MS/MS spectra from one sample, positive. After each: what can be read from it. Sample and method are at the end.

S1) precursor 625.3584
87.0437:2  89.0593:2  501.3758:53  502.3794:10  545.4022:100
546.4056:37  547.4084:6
[M+Na]+ of C28H58O11S; a weak lead is CCCCCCCCCCCCCCOCCOCCOCCOCCOCCOCCOCCOS(=O)(=O)O or something close to it. Likely class: Organic sulfuric acids and derivatives. Eluted at 6.1 min.
Possible structures for C28H58O11S [M+Na]+ (probability): CCCCCCCCCCCCCCOCCOCCOCCOCCOCCOCCOCCOS(=O)(=O)O 0.68; not listed 0.32
Peak formulas, by exact mass: 501.3758 C26H54NaO7+; 545.4022 C28H58NaO8+ (SO3 lost)

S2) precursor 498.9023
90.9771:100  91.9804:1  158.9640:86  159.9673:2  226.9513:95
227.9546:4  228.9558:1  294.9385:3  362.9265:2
Reads as salt cluster ion (C7H3O10F6Na6+). Eluted at 7.7 min.

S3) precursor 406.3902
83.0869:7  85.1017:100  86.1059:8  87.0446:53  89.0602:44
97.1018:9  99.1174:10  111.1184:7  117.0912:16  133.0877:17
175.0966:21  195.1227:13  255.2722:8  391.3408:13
Low-mass fragments fit 117.0912 C6H13O2+, 99.1174 C7H15+, 97.1018 C7H13+, 89.0602 C4H9O2+, 87.0446 C4H7O2+, 85.1017 C6H13+. Often a marker: 89.0602 (polyethylene glycol unit); isomers are possible. Eluted at 6.2 min.

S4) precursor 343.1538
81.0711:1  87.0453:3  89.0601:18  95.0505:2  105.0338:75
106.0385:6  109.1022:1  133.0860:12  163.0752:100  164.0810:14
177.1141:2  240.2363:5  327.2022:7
Tentatively Di(propylene glycol) dibenzoate, CC(COCC(C)OC(=O)c1ccccc1)OC(=O)c1ccccc1 (C20H22O5, [M+H]+). Likely class: Benzene and substituted derivatives. Eluted at 6.4 min.
Possible structures for C20H22O5 [M+H]+ (probability): Di(propylene glycol) dibenzoate, CC(COCC(C)OC(=O)c1ccccc1)OC(=O)c1ccccc1 0.60; 2-(2-benzoyloxypropoxy)propyl benzoate, CC(COC(=O)c1ccccc1)OCC(C)OC(=O)c1ccccc1 0.11; 3-(3-benzoyloxypropoxy)propyl benzoate, O=C(OCCCOCCCOC(=O)c1ccccc1)c1ccccc1 0.10; 2-(1-benzoyloxypropan-2-yloxy)propyl benzoate, CC(COC(=O)c1ccccc1)OC(C)COC(=O)c1ccccc1 0.09; not listed 0.10
Peak formulas, by exact mass: 105.0338 C7H5O+; 163.0752 C10H11O2+

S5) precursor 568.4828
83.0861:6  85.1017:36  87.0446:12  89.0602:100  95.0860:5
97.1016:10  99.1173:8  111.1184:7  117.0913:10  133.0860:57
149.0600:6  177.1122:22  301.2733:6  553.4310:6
Low-mass fragments fit 133.0860 C6H13O3+, 117.0913 C6H13O2+, 99.1173 C7H15+, 97.1016 C7H13+, 89.0602 C4H9O2+, 87.0446 C4H7O2+, 85.1017 C6H13+, 83.0861 C6H11+. Often a marker: 133.0860 (polyethylene glycol unit), 89.0602 (polyethylene glycol unit); isomers are possible. Eluted at 5.9 min.

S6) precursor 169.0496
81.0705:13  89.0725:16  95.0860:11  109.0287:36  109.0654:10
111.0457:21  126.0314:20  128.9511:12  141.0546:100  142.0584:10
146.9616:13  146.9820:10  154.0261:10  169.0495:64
C8H9O4+; most likely C8H8O4 as [M+H]+. No structure assigned. Eluted at 8.5 min.
Possible structures for C8H8O4 [M+H]+ (probability): 2,6-Dimethoxyquinone, COC1=CC(=O)C=C(OC)C1=O 0.19; (4-methoxy-6-oxocyclohexa-1,3-dien-1-yl) formate, COC1=CC=C(OC=O)C(=O)C1 0.09; not listed 0.72
Peak formulas, by exact mass: 81.0705 C6H9+ (C2O4 lost); 109.0287 C6H5O2+ (C2H4O2 lost); 126.0314 C6H6O3+•; 141.0546 C7H9O3+ (CO lost); 169.0495 C8H9O4+ precursor

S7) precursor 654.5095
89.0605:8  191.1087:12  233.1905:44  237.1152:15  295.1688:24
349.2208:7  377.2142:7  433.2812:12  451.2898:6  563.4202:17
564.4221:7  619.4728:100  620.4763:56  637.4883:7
Precursor loses H2O + NH3 to 619.4728. Low-mass fragments fit 89.0605 C4H9O2+. Eluted at 7.1 min.

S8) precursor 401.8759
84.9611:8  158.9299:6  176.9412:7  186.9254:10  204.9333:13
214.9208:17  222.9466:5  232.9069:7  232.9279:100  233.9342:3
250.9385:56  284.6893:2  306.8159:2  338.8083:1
Reads as inorganic or metal-containing ion. Eluted at 8.0 min.

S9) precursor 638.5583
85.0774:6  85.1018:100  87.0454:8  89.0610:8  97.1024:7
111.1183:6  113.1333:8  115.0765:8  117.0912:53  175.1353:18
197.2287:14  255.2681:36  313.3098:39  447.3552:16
C35H76NO8+; most likely C35H72O8 as [M+NH4]+. No structure assigned. Eluted at 6.9 min.
Possible structures for C35H72O8 [M+NH4]+ (probability): CCCCCCCCCCCCCCOCC(C)OCC(C)OCC(C)OCC(C)OCC(C)OCC(C)OCC(C)O (in silico) 0.18; not listed 0.82
Peak formulas, by exact mass: 85.1018 C6H13+; 113.1333 C8H17+; 117.0912 C6H13O2+; 175.1353 C12H17N+•; 255.2681 C17H35O+; 313.3098 C20H41O2+

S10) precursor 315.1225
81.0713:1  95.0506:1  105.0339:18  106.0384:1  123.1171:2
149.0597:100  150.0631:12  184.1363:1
[M+H]+ of C18H18O5; probably Diethylene glycol dibenzoate, O=C(OCCOCCOC(=O)c1ccccc1)c1ccccc1 or a near isomer. Eluted at 6.2 min.
Possible structures for C18H18O5 [M+H]+ (probability): Diethylene glycol dibenzoate, O=C(OCCOCCOC(=O)c1ccccc1)c1ccccc1 0.42; not listed 0.58
Peak formulas, by exact mass: 105.0339 C7H5O+; 149.0597 C9H9O2+

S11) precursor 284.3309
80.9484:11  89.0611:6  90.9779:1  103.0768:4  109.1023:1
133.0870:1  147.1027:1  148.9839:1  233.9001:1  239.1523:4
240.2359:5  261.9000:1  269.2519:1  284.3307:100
Reads as inorganic or metal-containing ion. This scan alone may not settle the call. Eluted at 7.1 min.

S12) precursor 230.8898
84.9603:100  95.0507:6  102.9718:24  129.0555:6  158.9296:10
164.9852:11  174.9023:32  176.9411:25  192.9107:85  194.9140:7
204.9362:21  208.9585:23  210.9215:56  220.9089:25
Reads as inorganic or metal-containing ion. Eluted at 8.7 min.

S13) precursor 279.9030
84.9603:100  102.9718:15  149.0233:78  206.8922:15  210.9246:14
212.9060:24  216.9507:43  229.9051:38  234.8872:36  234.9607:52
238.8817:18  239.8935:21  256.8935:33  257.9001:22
Reads as inorganic or metal-containing ion. Eluted at 7.9 min.

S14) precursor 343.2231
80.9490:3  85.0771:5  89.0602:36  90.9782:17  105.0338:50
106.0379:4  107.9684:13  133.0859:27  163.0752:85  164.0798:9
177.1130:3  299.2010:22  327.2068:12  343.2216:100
Low-mass fragments fit 133.0859 C6H13O3+, 89.0602 C4H9O2+. Often a marker: 133.0859 (polyethylene glycol unit), 89.0602 (polyethylene glycol unit); isomers are possible. Candidate ion formulas, none certain: C17H31N2O5+ 0.20. Eluted at 7.6 min.

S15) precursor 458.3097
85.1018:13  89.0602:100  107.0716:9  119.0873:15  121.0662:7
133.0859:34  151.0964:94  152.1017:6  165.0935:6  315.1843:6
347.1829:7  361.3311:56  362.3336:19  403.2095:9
Low-mass fragments fit 133.0859 C6H13O3+, 89.0602 C4H9O2+, 85.1018 C6H13+. Often a marker: 133.0859 (polyethylene glycol unit), 89.0602 (polyethylene glycol unit); isomers are possible. Eluted at 6.2 min.

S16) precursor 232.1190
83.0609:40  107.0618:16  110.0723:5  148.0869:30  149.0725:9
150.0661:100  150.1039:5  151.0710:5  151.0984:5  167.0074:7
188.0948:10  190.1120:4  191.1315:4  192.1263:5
Candidate ion formulas, none certain: C11H14N5O+ 0.77. Top candidate: [M+H]+ of C11H13N5O. Under C11H14N5O+: peaks explained: 151.0984 C7H11N4+, 150.0661 C7H8N3O+, 148.0869 C8H10N3+, 110.0723 C5H8N3+, 83.0609 C4H7N2+. Eluted at 7.7 min.

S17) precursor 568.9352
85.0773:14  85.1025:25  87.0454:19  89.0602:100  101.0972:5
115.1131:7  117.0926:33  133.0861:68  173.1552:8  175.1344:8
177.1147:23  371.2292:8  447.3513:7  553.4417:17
Low-mass fragments fit 133.0861 C6H13O3+, 89.0602 C4H9O2+. Often a marker: 133.0861 (polyethylene glycol unit), 89.0602 (polyethylene glycol unit); isomers are possible. Eluted at 6.4 min.

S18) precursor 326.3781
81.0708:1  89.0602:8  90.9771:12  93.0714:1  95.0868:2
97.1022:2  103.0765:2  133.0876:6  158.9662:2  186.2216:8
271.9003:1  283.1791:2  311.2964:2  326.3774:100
Ion formula probably C22H48N+. Eluted at 7.1 min.

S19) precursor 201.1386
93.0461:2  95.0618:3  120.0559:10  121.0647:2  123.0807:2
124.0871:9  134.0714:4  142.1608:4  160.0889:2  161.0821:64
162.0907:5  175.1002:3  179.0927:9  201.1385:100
Unknown. Eluted at 7.2 min.

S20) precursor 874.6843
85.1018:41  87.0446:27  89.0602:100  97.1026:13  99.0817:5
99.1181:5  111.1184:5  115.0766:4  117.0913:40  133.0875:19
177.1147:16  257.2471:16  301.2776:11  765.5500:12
C45H96NO14+; most likely C45H92O14 as [M+NH4]+. No structure assigned. Eluted at 6.1 min.
Peak formulas, by exact mass: 85.1018 C6H13+; 87.0446 C4H7O2+; 89.0602 C4H9O2+; 117.0913 C6H13O2+; 177.1147 C11H15NO+•; 257.2471 C16H33O2+; 301.2776 C21H35N+•

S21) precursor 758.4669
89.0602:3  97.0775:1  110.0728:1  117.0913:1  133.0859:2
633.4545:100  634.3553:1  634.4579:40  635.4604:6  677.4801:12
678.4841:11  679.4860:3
Candidate ion formulas, none certain: C43H70NO6P2+ 0.09. Eluted at 6.1 min.

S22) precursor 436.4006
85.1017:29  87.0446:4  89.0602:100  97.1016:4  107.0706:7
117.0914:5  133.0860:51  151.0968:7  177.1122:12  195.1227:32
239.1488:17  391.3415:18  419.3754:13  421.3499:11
[M+NH4]+ of C24H50O5; a weak lead is 2-[2-[2-(2-hexadecoxyethoxy)ethoxy]ethoxy]ethanol, CCCCCCCCCCCCCCCCOCCOCCOCCOCCO or something close to it. Eluted at 6.0 min.
Possible structures for C24H50O5 [M+NH4]+ (probability): 2-[2-[2-(2-hexadecoxyethoxy)ethoxy]ethoxy]ethanol, CCCCCCCCCCCCCCCCOCCOCCOCCOCCO 0.51; not listed 0.49
Peak formulas, by exact mass: 85.1017 C6H13+; 87.0446 C4H7O2+; 97.1016 C7H13+; 107.0706 C4H11O3+; 117.0914 C6H13O2+; 151.0968 C6H15O4+; 195.1227 C8H19O5+; 391.3415 C22H47O5+ (C2H7N lost)

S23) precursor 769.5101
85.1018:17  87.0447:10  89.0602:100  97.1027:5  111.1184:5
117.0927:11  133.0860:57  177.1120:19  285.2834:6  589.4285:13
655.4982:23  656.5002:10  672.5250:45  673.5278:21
Low-mass fragments fit 133.0860 C6H13O3+, 89.0602 C4H9O2+, 87.0447 C4H7O2+, 85.1018 C6H13+. Often a marker: 133.0860 (polyethylene glycol unit), 89.0602 (polyethylene glycol unit); isomers are possible. Eluted at 6.1 min.

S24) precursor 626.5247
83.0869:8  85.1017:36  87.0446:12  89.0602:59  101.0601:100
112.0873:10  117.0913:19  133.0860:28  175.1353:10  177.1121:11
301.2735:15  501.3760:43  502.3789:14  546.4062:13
Low-mass fragments fit 133.0860 C6H13O3+, 117.0913 C6H13O2+, 101.0601 C5H9O2+, 89.0602 C4H9O2+, 87.0446 C4H7O2+, 85.1017 C6H13+. Often a marker: 133.0860 (polyethylene glycol unit), 89.0602 (polyethylene glycol unit); isomers are possible. Eluted at 6.0 min.

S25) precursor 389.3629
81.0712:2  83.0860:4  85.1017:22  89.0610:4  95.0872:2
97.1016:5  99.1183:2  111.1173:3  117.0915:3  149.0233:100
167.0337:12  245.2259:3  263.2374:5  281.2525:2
C23H49O4+; most likely C23H48O4 as [M+H]+. No structure assigned. Eluted at 6.2 min.

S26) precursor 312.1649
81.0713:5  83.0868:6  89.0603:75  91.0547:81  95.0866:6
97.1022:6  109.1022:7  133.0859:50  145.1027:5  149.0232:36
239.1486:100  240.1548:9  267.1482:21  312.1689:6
Candidate ion formulas, none certain: C12H26NO8+ 0.71. Top candidate: [M+NH4]+ of C12H22O8. Under C12H26NO8+: main product ions: 239.1486 C10H23O6+, 149.0232 C8H5O3+, 133.0859 C6H13O3+, 109.1022 C8H13+, 97.1022 C7H13+, 91.0547 C7H7+, 89.0603 C4H9O2+. Eluted at 6.5 min.

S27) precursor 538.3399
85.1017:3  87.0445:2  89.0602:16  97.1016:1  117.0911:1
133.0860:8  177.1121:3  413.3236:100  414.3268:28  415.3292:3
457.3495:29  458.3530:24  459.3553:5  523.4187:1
Low-mass fragments fit 133.0860 C6H13O3+, 89.0602 C4H9O2+. Often a marker: 89.0602 (polyethylene glycol unit); isomers are possible. Eluted at 6.0 min.

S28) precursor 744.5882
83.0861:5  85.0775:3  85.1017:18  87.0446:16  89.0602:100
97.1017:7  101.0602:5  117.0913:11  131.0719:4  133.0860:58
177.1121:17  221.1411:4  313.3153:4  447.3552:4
Low-mass fragments fit 133.0860 C6H13O3+, 117.0913 C6H13O2+, 101.0602 C5H9O2+, 97.1017 C7H13+, 89.0602 C4H9O2+, 87.0446 C4H7O2+, 85.1017 C6H13+, 83.0861 C6H11+. Often a marker: 133.0860 (polyethylene glycol unit), 89.0602 (polyethylene glycol unit); isomers are possible. Eluted at 6.0 min.

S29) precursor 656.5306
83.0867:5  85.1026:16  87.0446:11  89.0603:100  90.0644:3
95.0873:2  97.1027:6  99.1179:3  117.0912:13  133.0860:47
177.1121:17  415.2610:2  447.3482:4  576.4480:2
[M+NH4]+ of C34H70O10; a weak lead is CCCCCCCCCCCCCCCCOCCOCCOCCOCCOCCOCCOCCOCCOCCO or something close to it. Likely class: Organooxygen compounds. Eluted at 6.6 min.
Possible structures for C34H70O10 [M+NH4]+ (probability): CCCCCCCCCCCCCCCCOCCOCCOCCOCCOCCOCCOCCOCCOCCO 0.66; not listed 0.34
Peak formulas, by exact mass: 87.0446 C4H7O2+; 117.0912 C6H13O2+

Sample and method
Species: Homo sapiens
Acquired on: Q Exactive
Preparation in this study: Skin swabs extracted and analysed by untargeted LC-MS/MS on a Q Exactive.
Material: skin swab
Title: MS Person Group 2
